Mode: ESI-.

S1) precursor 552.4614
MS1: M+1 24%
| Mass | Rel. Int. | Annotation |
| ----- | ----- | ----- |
| 91.005 | 21 | C2H3O4- |
| 146.059 | 23 | C9H8NO- |
| 174.979 | 23 |  |
| 182.092 | 18 |  |
| 253.133 | 22 |  |
| 369.241 | 19 |  |
| 471.133 | 22 |  |
| 506.456 | 100 | C32H60NO3- |
Result: Best ion formula, uncertain: C33H62NO5-. Estimated probability 0.59. Elutes at 5.7 min. Collision energy 35.

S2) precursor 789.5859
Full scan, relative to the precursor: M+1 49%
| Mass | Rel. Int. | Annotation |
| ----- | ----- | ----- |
| 161.096 | 3 | C11H13O- |
| 179.107 | 6 | C11H15O2- |
| 197.117 | 13 | C11H17O3- |
| 227.200 | 5 | C14H27O2- |
| 241.107 | 3 | C12H17O5- |
| 253.216 | 13 | C16H29O2- |
| 255.231 | 17 | C16H31O2- |
| 281.247 | 5 | C18H33O2- |
| 297.133 | 2 | C15H21O6- |
| 525.340 | 3 | C29H49O8- |
| 551.356 | 4 | C31H51O8- |
| 553.373 | 10 | C31H53O8- |
| 579.388 | 3 | C33H55O8- |
| 789.585 | 100 | precursor |
Result: Best ion formula, uncertain: C47H81O9-. Elutes at 5.8 min. Collision energy 35.

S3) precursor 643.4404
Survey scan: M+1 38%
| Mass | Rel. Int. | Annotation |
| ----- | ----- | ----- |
| 127.076 | 6 | C7H11O2- |
| 137.096 | 10 | C9H13O- |
| 155.071 | 5 | C8H11O3- |
| 165.092 | 11 | C10H13O2- |
| 181.086 | 73 | C10H13O3- |
| 209.081 | 16 | C11H13O4- |
| 255.794 | 5 |  |
| 285.874 | 5 |  |
| 451.378 | 100 | C28H51O4- |
| 457.244 | 5 | C23H37O9- |
| 465.272 | 10 | C22H41O10- |
| 479.372 | 24 | C29H51O5- |
| 507.318 | 8 | C25H47O10- |
| 597.369 | 15 |  |
Result: Best ion formula, uncertain: C35H63O10-. Estimated probability 0.61. Elutes at 5.9 min. Collision energy 35.

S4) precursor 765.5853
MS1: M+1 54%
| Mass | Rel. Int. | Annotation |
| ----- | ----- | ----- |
| 155.107 | 13 | C9H15O2- |
| 171.101 | 6 | C9H15O3- |
| 199.096 | 5 | C10H15O4- |
| 217.106 | 6 | C10H17O5- |
| 227.200 | 5 | C14H27O2- |
| 253.215 | 7 | C16H29O2- |
| 255.231 | 14 | C16H31O2- |
| 273.133 | 4 | C13H21O6- |
| 281.247 | 5 | C18H33O2- |
| 527.356 | 7 | C29H51O8- |
| 529.372 | 9 | C29H53O8- |
| 629.521 | 6 |  |
| 705.542 | 16 |  |
| 765.584 | 100 | precursor |
Result: Best ion formula, uncertain: C45H81O9-. Estimated probability 0.72. Elutes at 6.0 min. Collision energy 35.

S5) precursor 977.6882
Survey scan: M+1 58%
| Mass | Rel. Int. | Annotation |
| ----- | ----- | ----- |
| 101.910 | 14 |  |
| 107.063 | 18 |  |
| 124.877 | 21 |  |
| 136.108 | 21 |  |
| 150.185 | 21 |  |
| 156.006 | 18 |  |
| 255.231 | 100 | C16H31O2- |
| 268.130 | 22 |  |
| 284.205 | 22 |  |
| 293.209 | 29 | C18H29O3- |
| 297.241 | 26 | C18H33O3- |
| 607.170 | 23 |  |
| 885.591 | 28 |  |
| 913.670 | 26 |  |
Result: Best ion formula, uncertain: C56H98O11P-. Another ion of the same compound would help confirm this. Estimated probability 0.56. Elutes at 6.0 min. Collision energy 35.

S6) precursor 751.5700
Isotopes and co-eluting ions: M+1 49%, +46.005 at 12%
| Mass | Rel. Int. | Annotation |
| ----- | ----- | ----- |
| 125.096 | 4 | C8H13O- |
| 141.091 | 12 | C8H13O2- |
| 167.106 | 7 | C10H15O2- |
| 185.080 | 5 | C9H13O4- |
| 185.117 | 9 | C10H17O3- |
| 227.200 | 12 | C14H27O2- |
| 253.216 | 5 | C16H29O2- |
| 255.231 | 18 | C16H31O2- |
| 281.247 | 4 | C18H33O2- |
| 513.343 | 7 | C28H49O8- |
| 515.356 | 6 | C28H51O8- |
| 541.369 | 10 | C30H53O8- |
| 658.814 | 4 |  |
| 751.569 | 100 | precursor |
Result: Best ion formula, uncertain: C44H79O9-. Elutes at 6.0 min. Collision energy 35.

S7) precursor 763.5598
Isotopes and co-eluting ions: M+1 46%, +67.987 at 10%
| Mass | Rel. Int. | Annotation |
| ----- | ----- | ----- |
| 168.042 | 22 | C4H11NO4P- |
| 627.518 | 13 |  |
| 703.536 | 100 | C38H76N2O7P- |
| 717.567 | 9 |  |
| 763.564 | 5 | precursor |
Result: Likely the lipid SM 34:1;O3 (C39H79N2O7P, [M+HCOO]-). This scan alone may not settle the call. Estimated probability 0.72. Elutes at 6.1 min. Collision energy 35.

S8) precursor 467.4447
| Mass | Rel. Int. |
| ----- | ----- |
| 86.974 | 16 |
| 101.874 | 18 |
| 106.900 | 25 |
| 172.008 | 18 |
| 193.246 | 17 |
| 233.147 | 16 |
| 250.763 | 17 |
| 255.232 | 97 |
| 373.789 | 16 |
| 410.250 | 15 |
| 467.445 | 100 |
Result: Best ion formula, uncertain: C30H59O3-. This scan alone may not settle the call. Elutes at 6.1 min. Collision energy 35.

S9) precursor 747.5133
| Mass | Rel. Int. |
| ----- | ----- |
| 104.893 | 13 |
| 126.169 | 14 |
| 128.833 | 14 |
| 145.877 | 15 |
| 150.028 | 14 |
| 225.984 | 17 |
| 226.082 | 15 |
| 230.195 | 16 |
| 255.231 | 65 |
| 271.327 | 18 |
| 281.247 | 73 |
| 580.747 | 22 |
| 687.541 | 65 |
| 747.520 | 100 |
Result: Composition C40H76O10P-; not identified further. This scan alone may not settle the call. The spectrum may be mixed. Elutes at 6.1 min. Collision energy 35.

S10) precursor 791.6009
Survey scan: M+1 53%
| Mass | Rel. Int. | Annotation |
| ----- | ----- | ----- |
| 155.107 | 12 | C9H15O2- |
| 171.101 | 3 | C9H15O3- |
| 181.122 | 4 | C11H17O2- |
| 199.096 | 5 | C10H15O4- |
| 217.107 | 6 | C10H17O5- |
| 253.216 | 10 | C16H29O2- |
| 255.231 | 3 | C16H31O2- |
| 273.133 | 5 | C13H21O6- |
| 281.247 | 15 | C18H33O2- |
| 291.143 | 4 | C13H23O7- |
| 527.356 | 7 | C29H51O8- |
| 555.387 | 8 | C31H55O8- |
| 745.396 | 2 |  |
| 791.601 | 100 | precursor |
Result: Best ion formula, uncertain: C47H83O9-. Estimated probability 0.90. Elutes at 6.1 min. Collision energy 35.

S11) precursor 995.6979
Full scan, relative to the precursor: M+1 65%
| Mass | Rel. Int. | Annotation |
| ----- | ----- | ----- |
| 172.113 | 9 |  |
| 209.856 | 11 |  |
| 253.215 | 12 | C16H29O2- |
| 255.231 | 100 | C16H31O2- |
| 281.247 | 17 | C18H33O2- |
| 293.211 | 21 | C18H29O3- |
| 295.227 | 16 | C18H31O3- |
| 353.297 | 10 |  |
| 362.889 | 11 |  |
| 363.659 | 10 |  |
| 470.202 | 12 |  |
| 496.746 | 11 |  |
| 672.564 | 12 |  |
| 773.898 | 12 |  |
Result: Tentatively the lipid PI O-47:5 (C56H101O12P, [M-H]-). This scan alone may not settle the call. Estimated probability 0.67. Elutes at 6.1 min. Collision energy 35.

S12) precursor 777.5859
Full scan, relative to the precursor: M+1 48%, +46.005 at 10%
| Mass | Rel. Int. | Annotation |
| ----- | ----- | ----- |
| 139.112 | 4 | C9H15O- |
| 141.091 | 4 | C8H13O2- |
| 167.106 | 13 | C10H15O2- |
| 185.117 | 12 | C10H17O3- |
| 227.200 | 4 | C14H27O2- |
| 229.106 | 5 | C11H17O5- |
| 253.216 | 11 | C16H29O2- |
| 255.231 | 19 | C16H31O2- |
| 281.247 | 6 | C18H33O2- |
| 303.143 | 5 | C14H23O7- |
| 513.340 | 3 | C28H49O8- |
| 539.356 | 9 | C30H51O8- |
| 541.372 | 13 | C30H53O8- |
| 777.585 | 100 | precursor |
Result: Best ion formula, uncertain: C46H81O9-. Elutes at 6.2 min. Collision energy 35.

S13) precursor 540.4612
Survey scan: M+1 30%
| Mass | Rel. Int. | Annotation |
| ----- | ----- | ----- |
| 107.110 | 22 |  |
| 107.114 | 22 |  |
| 127.874 | 20 |  |
| 290.332 | 19 |  |
| 293.236 | 17 |  |
| 494.457 | 100 | C31H60NO3- |
Result: Best ion formula, uncertain: C32H62NO5-. Estimated probability 0.70. Elutes at 6.2 min. Collision energy 35.

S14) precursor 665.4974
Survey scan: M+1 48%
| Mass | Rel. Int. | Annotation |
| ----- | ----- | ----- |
| 83.996 | 4 |  |
| 99.008 | 100 | C4H3O3- |
| 140.819 | 3 |  |
| 237.015 | 4 |  |
| 263.184 | 4 | C13H27O5- |
| 335.182 | 4 |  |
| 597.824 | 4 |  |
| 648.421 | 5 |  |
Result: Best ion formula, uncertain: C39H69O8-. Another ion of the same compound would help confirm this. Estimated probability 0.63. Elutes at 6.2 min. Collision energy 35.

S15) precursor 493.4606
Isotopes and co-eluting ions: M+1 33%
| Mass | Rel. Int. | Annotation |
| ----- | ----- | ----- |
| 100.933 | 3 |  |
| 155.178 | 2 |  |
| 158.974 | 2 |  |
| 176.093 | 2 |  |
| 194.027 | 2 |  |
| 253.217 | 4 | C16H29O2- |
| 255.232 | 26 | C16H31O2- |
| 281.247 | 100 | C18H33O2- |
| 281.274 | 3 |  |
| 493.460 | 91 | precursor |
Result: Ion C32H61O3-, likely [M-H]- of C32H62O3; structure open. Likely class: Fatty Acyls. Estimated probability 0.86. Elutes at 6.2 min. Collision energy 35.
Candidates for C32H62O3 [M-H]-, with the chance of each: 14-hydroxytetradecyl (Z)-octadec-9-enoate, CCCCCCCCC=CCCCCCCCC(=O)OCCCCCCCCCCCCCCO 26% | 16-hydroxyhexadecyl (Z)-hexadec-9-enoate, CCCCCCC=CCCCCCCCC(=O)OCCCCCCCCCCCCCCCCO 3% | something else 71%

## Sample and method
Organism or sample type: Homo sapiens
Acquired on: Obitrap ID-X Tribrid
Material: tibial bone
Method: HILIC, negative ESI, metabolomics
Clinical group: deceased body donor
Time: 2-10 days (fresh, pre-placement)
Decomposition stage: Fresh
Title: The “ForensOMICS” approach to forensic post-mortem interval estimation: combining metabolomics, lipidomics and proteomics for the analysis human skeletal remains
